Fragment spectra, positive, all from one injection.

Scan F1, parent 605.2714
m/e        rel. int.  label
192.0801   1000       C14H10N+
386.2220   829
261.1017   814        C17H13N2O+
383.1233   618
207.0911   571        C14H11N2+
577.2659   424
365.1126   399
387.2243   251
195.1485   239        C11H19N2O+
179.0845   237        C14H11+
193.0663   166
578.2693   164
262.1051   162
249.1019   161        C16H13N2O+
193.0808   160
178.0769   150
235.0965   145
384.1266   142
225.1018   122        C14H13N2O+
210.0907   112        C14H12NO+
277.0970   109        C17H13N2O2+
195.0801   96         C14H11O+
233.1065   94         C16H13N2+
366.1158   94
208.0932   91
319.1071   88         C19H15N2O3+
429.2394   79         C25H29N6O+
180.0837   61
-> [M+H]+ of C31H36N6O7; best candidate, uncertain: CCCCC1=NC2(CCCC2)C(=O)N1Cc1ccc(-c2ccccc2-c2nnn(C3OC(C(=O)O)C(O)C(O)C3O)n2)cc1. Class: Benzene and substituted derivatives. Observed at 4.5 min.
Structure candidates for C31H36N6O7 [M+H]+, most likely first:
  CCCCC1=NC2(CCCC2)C(=O)N1Cc1ccc(-c2ccccc2-c2nnn(C3OC(C(=O)O)C(O)C(O)C3O)n2)cc1: 0.55
  CCCCC1=NC2(CCCC2)C(=O)N1Cc1ccc(-c2ccccc2-c2nnnn2C2OC(C(=O)O)C(O)C(O)C2O)cc1: 0.07
  not listed: 0.38

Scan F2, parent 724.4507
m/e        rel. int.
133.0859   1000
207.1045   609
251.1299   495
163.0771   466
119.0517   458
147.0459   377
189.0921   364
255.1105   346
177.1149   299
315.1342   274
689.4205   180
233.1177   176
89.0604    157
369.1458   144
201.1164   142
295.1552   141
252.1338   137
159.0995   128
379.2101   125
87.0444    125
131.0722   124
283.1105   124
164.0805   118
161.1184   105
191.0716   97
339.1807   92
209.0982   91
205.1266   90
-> By mass alone: 89.0604 C4H9O2+, 87.0444 C4H7O2+. Commonly read as 89.0604 (polyethylene glycol unit), though other structures fit. Observed at 4.3 min.

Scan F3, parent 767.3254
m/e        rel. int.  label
386.2223   1000
207.0913   699        C14H11N2+
192.0800   644        C14H10N+
261.1021   624
195.1491   577        C11H19N2O+
365.1135   555
577.2665   452
383.1240   355
179.0845   352        C14H11+
387.2257   349
429.2384   278
739.3181   228
235.0963   197
249.1033   197        C16H13N2O+
193.0648   172        C14H9O+
366.1157   166
578.2727   162
178.0783   150
225.1021   142        C14H13N2O+
740.3213   137
262.1059   131
195.0796   124        C14H11O+
430.2449   108
277.0966   98
208.0933   96
210.0922   89         C14H12NO+
401.2336   83
347.1049   69
-> Ion C37H47N6O12+, likely [M+H]+ of C37H46N6O12; structure open. Observed at 4.4 min.
Structure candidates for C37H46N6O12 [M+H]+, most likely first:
  CCCCC1=NC2(CCCC2)C(=O)N1Cc1ccc(-c2ccccc2-c2nnn(C3OC(C(=O)OC4OC(CO)C(O)C(O)C4O)C(O)C(O)C3O)n2)cc1 (in silico): 0.13
  CCCCC1=NC2(CCCC2)C(=O)N1Cc1ccc(-c2ccccc2-c2nnn(C3OC(C(=O)O)C(O)C(OC4OC(CO)C(O)C(O)C4O)C3O)n2)cc1 (in silico): 0.03
  not listed: 0.84

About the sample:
Organism: Homo sapiens
Acquired on: maXis
Sample metadata: material: plasma
Project: S aureus infection biomarkers
Repository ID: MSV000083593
